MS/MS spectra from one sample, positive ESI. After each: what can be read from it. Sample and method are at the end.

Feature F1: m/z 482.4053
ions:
  - {moz: 133.085, i: 100}
  - {moz: 89.059, i: 83}
  - {moz: 283.174, i: 39, ann: "C12H27O7+"}
  - {moz: 177.112, i: 28}
  - {moz: 195.122, i: 9, ann: "C8H19O5+"}
  - {moz: 239.149, i: 8, ann: "C10H23O6+"}
  - {moz: 107.070, i: 7, ann: "C4H11O3+"}
  - {moz: 130.086, i: 6}
  - {moz: 151.096, i: 5, ann: "C6H15O4+"}
  - {moz: 71.085, i: 4, ann: "C5H11+"}
  - {moz: 85.101, i: 3}
  - {moz: 418.056, i: 3}
  - {moz: 123.116, i: 2}
  - {moz: 450.272, i: 2}
Likely formula C25H52O7 ([M+NH4]+, ion C25H56NO7+). Class: Organooxygen compounds. (p = 0.88). It comes off at 630 s.
Chance of each structure for C25H52O7 [M+NH4]+: CCCCCCCCCCCCCOCCOCCOCCOCCOCCOCCO, p=0.19; CCCCCCCCCCCC(C)OCCOCCOCCOCCOCCOCCO (in silico), p=0.08; not listed, p=0.73

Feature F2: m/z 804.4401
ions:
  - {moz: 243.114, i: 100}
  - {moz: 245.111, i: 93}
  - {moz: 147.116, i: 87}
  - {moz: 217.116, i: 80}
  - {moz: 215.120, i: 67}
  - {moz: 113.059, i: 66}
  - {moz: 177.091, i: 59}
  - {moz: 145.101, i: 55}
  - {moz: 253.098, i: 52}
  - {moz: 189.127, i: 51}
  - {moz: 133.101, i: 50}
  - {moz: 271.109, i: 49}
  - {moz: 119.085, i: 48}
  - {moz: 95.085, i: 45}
Fragments with one fitting formula: 147.116 C11H15+, 145.101 C11H13+, 133.101 C10H13+, 119.085 C9H11+, 113.059 C6H9O2+, 95.085 C7H11+. No confident formula. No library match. It comes off at 633 s.

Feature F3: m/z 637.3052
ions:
  - {moz: 581.241, i: 100, ann: "C29H43O8P2+"}
  - {moz: 525.178, i: 66, ann: "C25H35O8P2+"}
  - {moz: 393.085, i: 34, ann: "C15H23O8P2+"}
  - {moz: 337.022, i: 23, ann: "C11H15O8P2+"}
  - {moz: 582.244, i: 20}
  - {moz: 469.116, i: 12, ann: "C21H27O8P2+"}
  - {moz: 526.181, i: 12}
  - {moz: 637.309, i: 6, ann: "C33H51O8P2+ (precursor)"}
  - {moz: 147.116, i: 4, ann: "C11H15+"}
  - {moz: 394.088, i: 4}
  - {moz: 239.046, i: 4}
  - {moz: 295.112, i: 3}
  - {moz: 470.121, i: 2}
  - {moz: 57.070, i: 2}
Ion formula probably C33H51O8P2+. (p = 0.58). It comes off at 636 s.
Chance of each structure for C33H50O8P2 [M+H]+: CC(C)(C)c1ccc(OP2(=O)OCC3(CO2)COP(=O)(Oc2ccc(C(C)(C)C)cc2C(C)(C)C)OC3)c(C(C)(C)C)c1, p=0.47; not listed, p=0.53

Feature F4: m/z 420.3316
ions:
  - {moz: 171.137, i: 100, ann: "C10H19O2+"}
  - {moz: 402.287, i: 6}
  - {moz: 137.133, i: 6, ann: "C10H17+"}
  - {moz: 138.136, i: 6}
  - {moz: 173.096, i: 4}
  - {moz: 266.163, i: 4}
  - {moz: 199.114, i: 4}
  - {moz: 95.085, i: 3}
  - {moz: 57.070, i: 3}
  - {moz: 409.003, i: 3}
  - {moz: 377.796, i: 3}
  - {moz: 375.324, i: 3}
  - {moz: 192.048, i: 3}
  - {moz: 160.121, i: 2}
[M+NH4]+ of C22H42O6; a weak lead is Triethylene glycol bis(2-ethylhexanoate), CCCCC(CC)C(=O)OCCOCCOCCOC(=O)C(CC)CCCC or something close to it. This scan alone may not settle the call. (p = 0.54). It comes off at 641 s.

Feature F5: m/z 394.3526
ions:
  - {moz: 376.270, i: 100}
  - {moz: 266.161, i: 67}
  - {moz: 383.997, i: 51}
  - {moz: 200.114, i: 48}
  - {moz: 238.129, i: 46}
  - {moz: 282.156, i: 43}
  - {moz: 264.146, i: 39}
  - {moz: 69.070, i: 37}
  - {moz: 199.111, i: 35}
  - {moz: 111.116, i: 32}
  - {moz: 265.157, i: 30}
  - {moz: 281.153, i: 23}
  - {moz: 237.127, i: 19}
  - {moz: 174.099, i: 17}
Fragments with one fitting formula: 111.116 C8H15+, 69.070 C5H9+. No confident formula. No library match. It comes off at 630 s.

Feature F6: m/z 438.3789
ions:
  - {moz: 133.085, i: 100}
  - {moz: 239.148, i: 82, ann: "C10H23O6+"}
  - {moz: 89.059, i: 61}
  - {moz: 151.097, i: 17, ann: "C6H15O4+"}
  - {moz: 177.112, i: 16}
  - {moz: 195.123, i: 13, ann: "C8H19O5+"}
  - {moz: 431.999, i: 11}
  - {moz: 420.299, i: 11}
  - {moz: 107.070, i: 11, ann: "C4H11O3+"}
  - {moz: 109.101, i: 9, ann: "C8H13+"}
  - {moz: 306.066, i: 7}
  - {moz: 77.939, i: 7}
  - {moz: 394.900, i: 7}
  - {moz: 407.152, i: 7}
Likely formula C23H48O6 ([M+NH4]+, ion C23H52NO6+). Class: Organooxygen compounds. (p = 0.85). It comes off at 629 s.
Chance of each structure for C23H48O6 [M+NH4]+: 2-[2-[2-[2-(2-tridecoxyethoxy)ethoxy]ethoxy]ethoxy]ethanol, CCCCCCCCCCCCCOCCOCCOCCOCCOCCO, p=0.13; CCCCCCCCCCCC(C)OCCOCCOCCOCCOCCO (in silico), p=0.08; CCCCCCCC(CCCCC)OCCOCCOCCOCCOCCO, p=0.03; not listed, p=0.76

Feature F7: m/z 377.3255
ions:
  - {moz: 89.059, i: 100}
  - {moz: 133.085, i: 52}
  - {moz: 71.085, i: 20, ann: "C5H11+"}
  - {moz: 85.101, i: 17, ann: "C6H13+"}
  - {moz: 195.122, i: 16, ann: "C8H19O5+"}
  - {moz: 107.070, i: 15, ann: "C4H11O3+"}
  - {moz: 151.096, i: 10, ann: "C6H15O4+"}
  - {moz: 57.070, i: 10, ann: "C4H9+"}
  - {moz: 130.086, i: 8}
  - {moz: 177.112, i: 7}
  - {moz: 90.063, i: 3}
  - {moz: 97.101, i: 3}
  - {moz: 134.089, i: 3}
  - {moz: 183.116, i: 2}
[M+H]+ of C21H44O5; a weak lead is 2-[2-[2-(2-tridecoxyethoxy)ethoxy]ethoxy]ethanol, CCCCCCCCCCCCCOCCOCCOCCOCCO or something close to it. Class: Organooxygen compounds. (p = 0.58). It comes off at 635 s.
Chance of each structure for C21H44O5 [M+H]+: 2-[2-[2-(2-tridecoxyethoxy)ethoxy]ethoxy]ethanol, CCCCCCCCCCCCCOCCOCCOCCOCCO, p=0.58; not listed, p=0.42

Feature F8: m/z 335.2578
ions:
  - {moz: 303.231, i: 100, ann: "C20H31O2+"}
  - {moz: 213.164, i: 26}
  - {moz: 275.236, i: 23, ann: "C19H31O+"}
  - {moz: 287.200, i: 18, ann: "C19H27O2+"}
  - {moz: 89.039, i: 15, ann: "C7H5+"}
  - {moz: 81.072, i: 15}
  - {moz: 173.132, i: 14, ann: "C13H17+"}
  - {moz: 81.067, i: 14}
  - {moz: 89.045, i: 12}
  - {moz: 145.098, i: 12}
  - {moz: 159.113, i: 11}
  - {moz: 227.179, i: 11}
  - {moz: 129.068, i: 10, ann: "C10H9+"}
  - {moz: 255.174, i: 10, ann: "C18H23O+"}
Likely formula C21H34O3 ([M+H]+, ion C21H35O3+). (p = 0.83). It comes off at 631 s.
Chance of each structure for C21H34O3 [M+H]+: COC1(OC)CCC2(C)C(CCC3C4CCC(=O)C4(C)CCC32)C1, p=0.29; COC1(OC)CCC2C(CCC3C2CCC2(C)C(=O)C(C)CC32)C1, p=0.08; COC1(OC)CC2CCC3C(CCC4(C)C(=O)CCC34)C2CC1C, p=0.06; not listed, p=0.57

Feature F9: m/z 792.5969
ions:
  - {moz: 340.258, i: 100, ann: "C18H34N3O3+"}
  - {moz: 453.342, i: 69, ann: "C24H45N4O4+"}
  - {moz: 227.175, i: 64, ann: "C12H23N2O2+"}
  - {moz: 199.180, i: 19, ann: "C11H23N2O+"}
  - {moz: 566.426, i: 15, ann: "C30H56N5O5+"}
  - {moz: 425.348, i: 12, ann: "C23H45N4O3+"}
  - {moz: 86.096, i: 8, ann: "C5H12N+"}
  - {moz: 295.236, i: 7, ann: "C17H31N2O2+"}
  - {moz: 408.323, i: 5}
  - {moz: 538.431, i: 3}
  - {moz: 233.189, i: 3}
  - {moz: 521.405, i: 3}
  - {moz: 277.215, i: 3}
  - {moz: 267.243, i: 2}
Ion formula probably C42H78N7O7+. (p = 0.61). It comes off at 643 s.
Chance of each structure for C42H77N7O7 [M+H]+: CC(C)CC1NC(=O)C(CC(C)C)NC(=O)C(CC(C)C)NC(=O)C(CC(C)C)NC(=O)C(CC(C)C)NC(=O)C(CC(C)C)NC(=O)C(CC(C)C)NC1=O (in silico), p=0.14; not listed, p=0.86

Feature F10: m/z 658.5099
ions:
  - {moz: 89.059, i: 100, ann: "C4H9O2+"}
  - {moz: 133.085, i: 81, ann: "C6H13O3+"}
  - {moz: 177.112, i: 21, ann: "C8H17O4+"}
  - {moz: 85.101, i: 16, ann: "C6H13+"}
  - {moz: 71.085, i: 15, ann: "C5H11+"}
  - {moz: 107.070, i: 11, ann: "C4H11O3+"}
  - {moz: 87.043, i: 9, ann: "C4H7O2+"}
  - {moz: 117.090, i: 9, ann: "C6H13O2+"}
  - {moz: 57.070, i: 8, ann: "C4H9+"}
  - {moz: 130.086, i: 7}
  - {moz: 73.064, i: 5, ann: "C4H9O+"}
  - {moz: 97.101, i: 4, ann: "C7H13+"}
  - {moz: 111.116, i: 4}
  - {moz: 131.070, i: 3}
[M+NH4]+ of C33H68O11; a weak lead is C13-Alcohol-10-ethoxylate, CCCCCCCCCCCCCOCCOCCOCCOCCOCCOCCOCCOCCOCCOCCO or something close to it. Class: Organooxygen compounds. (p = 0.52). It comes off at 628 s.
Chance of each structure for C33H68O11 [M+NH4]+: C13-Alcohol-10-ethoxylate, CCCCCCCCCCCCCOCCOCCOCCOCCOCCOCCOCCOCCOCCOCCO, p=0.41; CC(C)CCCCCCCCCCOCCOCCOCCOCCOCCOCCOCCOCCOCCOCCO, p=0.05; not listed, p=0.54

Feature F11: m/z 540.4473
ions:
  - {moz: 133.085, i: 100}
  - {moz: 89.059, i: 83}
  - {moz: 177.111, i: 23}
  - {moz: 327.200, i: 13, ann: "C14H31O8+"}
  - {moz: 107.070, i: 9, ann: "C4H11O3+"}
  - {moz: 130.086, i: 6}
  - {moz: 283.175, i: 6, ann: "C12H27O7+"}
  - {moz: 239.148, i: 4, ann: "C10H23O6+"}
  - {moz: 151.095, i: 3}
  - {moz: 71.085, i: 2}
  - {moz: 195.123, i: 2}
  - {moz: 85.101, i: 2}
  - {moz: 87.043, i: 2}
  - {moz: 221.136, i: 2}
[M+NH4]+ of C28H58O8; a weak lead is CCCCCCCCCCCCCCOCCOCCOCCOCCOCCOCCOCCO or something close to it. Class: Organooxygen compounds. (p = 0.59). It comes off at 644 s.
Chance of each structure for C28H58O8 [M+NH4]+: CCCCCCCCCCCCCCOCCOCCOCCOCCOCCOCCOCCO, p=0.59; not listed, p=0.41

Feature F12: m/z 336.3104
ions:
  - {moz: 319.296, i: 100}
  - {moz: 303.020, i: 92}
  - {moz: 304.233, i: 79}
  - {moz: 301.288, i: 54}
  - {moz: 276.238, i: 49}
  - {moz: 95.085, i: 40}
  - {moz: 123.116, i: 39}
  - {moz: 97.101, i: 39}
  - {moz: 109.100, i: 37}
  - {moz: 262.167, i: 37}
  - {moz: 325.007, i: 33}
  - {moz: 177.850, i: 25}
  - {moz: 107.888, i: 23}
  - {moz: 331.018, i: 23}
Ion formula probably C18H42NO4+. This scan alone may not settle the call. It comes off at 619 s.

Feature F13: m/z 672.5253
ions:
  - {moz: 133.085, i: 100, ann: "C6H13O3+"}
  - {moz: 89.059, i: 95, ann: "C4H9O2+"}
  - {moz: 308.257, i: 33, ann: "C19H34NO2+"}
  - {moz: 177.111, i: 19, ann: "C8H17O4+"}
  - {moz: 107.070, i: 15, ann: "C4H11O3+"}
  - {moz: 109.101, i: 15, ann: "C8H13+"}
  - {moz: 85.101, i: 15, ann: "C6H13+"}
  - {moz: 290.248, i: 13}
  - {moz: 95.085, i: 12, ann: "C7H11+"}
  - {moz: 154.122, i: 11, ann: "C9H16NO+"}
  - {moz: 71.085, i: 9, ann: "C5H11+"}
  - {moz: 97.100, i: 8, ann: "C7H13+"}
  - {moz: 105.069, i: 8, ann: "C8H9+"}
  - {moz: 121.101, i: 8, ann: "C9H13+"}
Ion formula probably C34H74NO11+. Class: Organooxygen compounds. (p = 0.75). It comes off at 646 s.

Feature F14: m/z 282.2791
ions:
  - {moz: 282.279, i: 100, ann: "C18H36NO+ (precursor)"}
  - {moz: 247.242, i: 40, ann: "C18H31+"}
  - {moz: 265.252, i: 34, ann: "C18H33O+"}
  - {moz: 97.101, i: 19, ann: "C7H13+"}
  - {moz: 135.116, i: 14, ann: "C10H15+"}
  - {moz: 83.085, i: 14, ann: "C6H11+"}
  - {moz: 111.116, i: 14, ann: "C8H15+"}
  - {moz: 149.132, i: 13, ann: "C11H17+"}
  - {moz: 114.091, i: 13, ann: "C6H12NO+"}
  - {moz: 128.107, i: 12, ann: "C7H14NO+"}
  - {moz: 95.085, i: 10, ann: "C7H11+"}
  - {moz: 163.148, i: 10}
  - {moz: 109.101, i: 10, ann: "C8H13+"}
  - {moz: 121.101, i: 9, ann: "C9H13+"}
Tentatively the lipid FA 18:1 amide (C18H35NO, [M+H]+). (p = 0.51). It comes off at 639 s.

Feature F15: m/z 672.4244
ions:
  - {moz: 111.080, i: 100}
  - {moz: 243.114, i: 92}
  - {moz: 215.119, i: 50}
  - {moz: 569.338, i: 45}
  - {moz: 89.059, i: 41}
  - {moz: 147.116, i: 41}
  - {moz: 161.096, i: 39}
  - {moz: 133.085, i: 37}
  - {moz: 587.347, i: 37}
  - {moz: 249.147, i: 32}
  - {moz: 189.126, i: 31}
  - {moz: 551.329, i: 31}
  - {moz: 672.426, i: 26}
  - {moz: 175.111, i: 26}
Fragments with one fitting formula: 147.116 C11H15+, 133.085 C6H13O3+, 111.080 C7H11O+, 89.059 C4H9O2+. Commonly read as 133.085 (polyethylene glycol unit), 89.059 (polyethylene glycol unit), though other structures fit. No confident formula. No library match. It comes off at 638 s.

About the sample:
Source given for the study: environmental samples
Mass spectrometer: LTQ Orbitrap Elite
Study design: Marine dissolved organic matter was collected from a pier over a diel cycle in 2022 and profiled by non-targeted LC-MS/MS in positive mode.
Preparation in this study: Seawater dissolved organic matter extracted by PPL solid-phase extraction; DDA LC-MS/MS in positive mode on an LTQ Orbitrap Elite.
Run details: setting: coastal pier, diel sampling; extract: PPL solid-phase extraction; method: positive mode DDA LC-MS/MS, LTQ Orbitrap Elite; material: seawater dissolved organic matter
Data set: Scripps Diel Pier Study 2022 DOM Positive Mode
